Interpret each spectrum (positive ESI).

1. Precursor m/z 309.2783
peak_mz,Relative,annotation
81.0696,11,C6H9+
83.0849,17,C6H11+
93.0696,6,C7H9+
95.0840,17,
97.0646,6,C6H9O+
97.1003,24,C7H13+
109.1011,17,C8H13+
111.1166,15,C8H15+
119.0846,11,C9H11+
121.1000,13,C9H13+
123.1162,16,C9H15+
125.1322,10,C9H17+
133.0999,12,C10H13+
135.1159,10,C10H15+
137.1316,8,C10H17+
147.1163,7,C11H15+
149.1322,16,C11H17+
151.1476,8,C11H19+
161.1315,12,C12H17+
163.1476,9,C12H19+
165.1247,7,
165.1629,10,C12H21+
167.1437,7,
175.1475,7,
179.1425,8,C12H19O+
179.1780,11,C13H23+
181.1569,7,
185.1520,8,C11H21O2+
189.1615,6,
199.1684,6,C12H23O2+
221.2273,8,
245.2256,76,C18H29+ loss of C2H8O2
246.2305,10,
263.2369,100,C18H31O+ loss of C2H6O
264.2402,18,
309.2794,46,C20H37O2+ (precursor)
Call: Tentatively the lipid FA 18:2 ethyl ester (C20H36O2, [M+H]+). RT 8.3 min.

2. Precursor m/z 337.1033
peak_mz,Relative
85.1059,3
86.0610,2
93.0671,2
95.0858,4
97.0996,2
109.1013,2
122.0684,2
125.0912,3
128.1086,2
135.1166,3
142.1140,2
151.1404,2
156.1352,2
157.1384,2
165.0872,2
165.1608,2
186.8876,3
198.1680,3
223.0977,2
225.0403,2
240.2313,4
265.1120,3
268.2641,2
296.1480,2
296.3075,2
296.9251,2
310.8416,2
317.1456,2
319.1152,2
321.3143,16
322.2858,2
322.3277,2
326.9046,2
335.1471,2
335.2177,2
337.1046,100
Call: By mass alone: 135.1166 C10H15+, 109.1013 C8H13+, 95.0858 C7H11+. RT 8.3 min.

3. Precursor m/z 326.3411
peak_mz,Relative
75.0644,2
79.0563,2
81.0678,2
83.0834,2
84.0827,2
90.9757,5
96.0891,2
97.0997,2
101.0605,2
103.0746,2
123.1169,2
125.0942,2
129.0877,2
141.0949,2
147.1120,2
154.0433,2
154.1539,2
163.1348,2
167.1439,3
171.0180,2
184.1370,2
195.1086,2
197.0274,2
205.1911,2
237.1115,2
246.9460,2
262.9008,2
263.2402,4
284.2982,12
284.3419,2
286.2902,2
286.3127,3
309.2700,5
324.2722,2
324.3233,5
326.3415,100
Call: Ion formula probably C21H44NO+. A better scan would help confirm this. RT 8.3 min.

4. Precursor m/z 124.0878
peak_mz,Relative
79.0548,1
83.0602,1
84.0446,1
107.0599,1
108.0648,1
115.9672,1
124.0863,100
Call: Ion formula C6H10N3+; adduct and structure open. RT 8.4 min.

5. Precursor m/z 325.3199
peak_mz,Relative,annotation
81.0700,3,
84.0798,2,
87.0426,3,
116.9378,3,
116.9721,2,
154.1572,2,
156.1105,2,
158.9593,3,
163.1280,3,
184.8858,4,
185.1513,2,
188.8877,3,
188.9973,3,
191.1781,2,
211.0968,3,
213.1350,2,
215.8942,4,
229.1193,2,
245.2244,3,
260.8541,2,
280.2342,3,
284.2939,100,C18H38NO+ loss of C2H3N
285.2976,16,
286.3148,2,
301.0567,2,
320.7344,2,
323.2172,3,
325.3199,2,C20H41N2O+ (precursor)
Call: Ion formula probably C20H41N2O+. A better scan would help confirm this. RT 8.4 min.

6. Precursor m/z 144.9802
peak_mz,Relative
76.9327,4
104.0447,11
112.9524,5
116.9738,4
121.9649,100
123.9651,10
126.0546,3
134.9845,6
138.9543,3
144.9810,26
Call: Likely inorganic or metal-containing ion. A better scan would help confirm this. RT 8.4 min.

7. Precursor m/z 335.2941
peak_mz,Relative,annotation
79.0535,5,C6H7+
81.0694,52,C6H9+
83.0878,7,
93.0710,12,
95.0857,44,C7H11+
109.0990,29,
110.1065,6,
116.0796,5,
119.0835,6,
123.0333,4,
123.1164,27,C9H15+
125.0959,8,C8H13O+
131.0836,5,
135.1144,10,
137.0982,8,
137.1299,8,
143.1064,6,C8H15O2+
148.1186,7,
151.1487,13,C11H19+
157.1243,7,
159.1159,7,C12H15+
163.1166,6,
165.1630,16,C12H21+
169.1249,10,
173.1310,12,C13H17+
177.1284,13,
205.1593,4,C14H21O+
209.1528,6,C13H21O2+
229.1897,6,
237.1806,5,
239.1941,5,
271.2397,5,C20H31+ loss of C2H8O2
279.2312,5,C18H31O2+ loss of C4H8
289.2546,22,
321.3103,6,
335.2916,100,C22H39O2+ (precursor)
Call: Likely the lipid FA 20:3 ethyl ester (C22H38O2, [M+H]+). RT 8.4 min.

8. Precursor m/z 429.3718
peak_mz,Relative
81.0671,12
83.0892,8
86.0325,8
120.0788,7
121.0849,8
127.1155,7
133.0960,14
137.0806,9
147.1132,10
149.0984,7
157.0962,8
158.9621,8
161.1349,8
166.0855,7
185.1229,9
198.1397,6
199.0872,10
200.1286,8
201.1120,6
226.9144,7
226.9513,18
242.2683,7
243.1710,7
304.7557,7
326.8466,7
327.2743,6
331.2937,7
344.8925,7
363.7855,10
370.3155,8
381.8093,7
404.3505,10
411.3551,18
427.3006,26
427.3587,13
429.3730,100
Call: By mass alone: 133.0960 C5H13N2O2+, 121.0849 C5H13O3+. RT 8.4 min.

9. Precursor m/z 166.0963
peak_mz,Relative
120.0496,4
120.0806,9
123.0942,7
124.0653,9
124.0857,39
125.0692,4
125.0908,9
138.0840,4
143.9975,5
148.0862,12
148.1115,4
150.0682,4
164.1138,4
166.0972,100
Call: Ion formula probably C8H12N3O+. A better scan would help confirm this. RT 8.5 min.

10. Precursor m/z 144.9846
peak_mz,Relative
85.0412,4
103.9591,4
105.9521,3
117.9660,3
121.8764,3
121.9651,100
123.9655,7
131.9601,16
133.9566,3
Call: Likely inorganic or metal-containing ion. A better scan would help confirm this. RT 8.5 min.

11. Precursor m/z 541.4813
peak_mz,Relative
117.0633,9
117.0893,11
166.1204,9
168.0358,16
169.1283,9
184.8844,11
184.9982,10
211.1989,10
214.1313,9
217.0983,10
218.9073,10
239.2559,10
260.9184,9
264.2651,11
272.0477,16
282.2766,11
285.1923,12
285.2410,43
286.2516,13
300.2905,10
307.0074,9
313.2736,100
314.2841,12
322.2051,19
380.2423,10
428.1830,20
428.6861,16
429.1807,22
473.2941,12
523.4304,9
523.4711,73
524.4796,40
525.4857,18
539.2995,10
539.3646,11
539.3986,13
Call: Ion C33H65O5+, likely [M+H]+ of C33H64O5; structure open. RT 8.5 min.

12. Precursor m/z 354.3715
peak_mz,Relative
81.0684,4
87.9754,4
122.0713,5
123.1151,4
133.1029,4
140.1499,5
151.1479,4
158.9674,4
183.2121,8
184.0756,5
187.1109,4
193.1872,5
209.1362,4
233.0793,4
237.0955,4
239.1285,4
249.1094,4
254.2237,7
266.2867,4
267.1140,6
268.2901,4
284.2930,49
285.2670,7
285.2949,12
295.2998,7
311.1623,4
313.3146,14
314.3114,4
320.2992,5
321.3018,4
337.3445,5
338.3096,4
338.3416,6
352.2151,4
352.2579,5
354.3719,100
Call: Ion formula probably C23H48NO+. RT 8.6 min.

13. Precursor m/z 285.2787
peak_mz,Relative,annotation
83.0497,2,
83.0855,3,
85.1009,4,
89.0597,5,
95.0854,3,
97.1010,2,
98.1092,2,
103.0764,6,
115.9611,3,
121.0884,2,
124.0390,2,
125.0918,3,
131.1081,2,
151.1543,2,
159.1403,2,
163.1499,2,
181.1465,2,
200.1698,2,
201.1889,2,
202.1909,1,
205.1593,2,
210.0117,2,
215.1343,3,
215.2032,2,
233.2227,2,
239.2361,2,
243.8824,2,
244.2884,2,
256.9005,2,
257.2475,100,C16H33O2+ loss of C2H4
258.2516,9,
259.2429,3,
261.8946,4,
275.2592,26,
276.2756,5,
285.2793,46,C18H37O2+ (precursor)
Call: [M+H]+ of C18H36O2; a weak lead is ethyl hexadecanoate, CCCCCCCCCCCCCCCC(=O)OCC or something close to it. Likely class: Fatty Acyls. RT 8.6 min.
Candidates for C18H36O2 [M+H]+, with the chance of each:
- ethyl hexadecanoate, CCCCCCCCCCCCCCCC(=O)OCC: 0.70
- none of these: 0.30

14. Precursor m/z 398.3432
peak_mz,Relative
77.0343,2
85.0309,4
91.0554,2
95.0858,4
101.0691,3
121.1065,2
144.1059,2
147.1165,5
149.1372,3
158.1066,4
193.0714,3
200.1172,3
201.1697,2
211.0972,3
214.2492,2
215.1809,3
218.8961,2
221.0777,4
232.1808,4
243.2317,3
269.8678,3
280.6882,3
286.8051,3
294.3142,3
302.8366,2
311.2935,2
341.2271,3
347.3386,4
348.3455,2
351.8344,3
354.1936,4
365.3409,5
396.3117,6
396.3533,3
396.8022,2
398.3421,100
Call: Ion formula probably C27H44NO+. A better scan would help confirm this. RT 8.6 min.

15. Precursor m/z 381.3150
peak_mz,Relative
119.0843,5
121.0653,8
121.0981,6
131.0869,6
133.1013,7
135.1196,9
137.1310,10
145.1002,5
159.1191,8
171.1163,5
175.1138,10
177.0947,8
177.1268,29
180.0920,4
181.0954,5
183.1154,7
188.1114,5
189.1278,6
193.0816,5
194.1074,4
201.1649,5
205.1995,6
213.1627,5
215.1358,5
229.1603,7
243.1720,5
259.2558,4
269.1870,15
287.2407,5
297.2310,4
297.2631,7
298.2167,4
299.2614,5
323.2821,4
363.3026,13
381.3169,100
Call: Losses from the precursor: H2O to 363.3026. By mass alone: 171.1163 C13H15+, 145.1002 C11H13+, 133.1013 C10H13+, 121.0653 C8H9O+, 119.0843 C9H11+. RT 8.6 min.

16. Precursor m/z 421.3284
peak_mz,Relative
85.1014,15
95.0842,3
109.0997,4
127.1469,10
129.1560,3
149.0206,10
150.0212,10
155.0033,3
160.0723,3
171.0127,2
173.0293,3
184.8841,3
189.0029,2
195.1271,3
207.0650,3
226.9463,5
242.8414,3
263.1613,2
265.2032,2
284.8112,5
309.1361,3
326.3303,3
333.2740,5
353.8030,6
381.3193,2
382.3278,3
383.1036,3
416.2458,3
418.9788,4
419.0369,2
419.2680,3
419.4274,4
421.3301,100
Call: Ion formula probably C26H45O4+. A better scan would help confirm this. RT 8.7 min.

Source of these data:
Organism or sample type: Homo sapiens
Mass spectrometer: impact
Method: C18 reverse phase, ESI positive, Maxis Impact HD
Time: day 2
Extract: ethanol-water (9:1)
Material: feces
Clinical group: healthy
Dataset: Malawi Legume Study
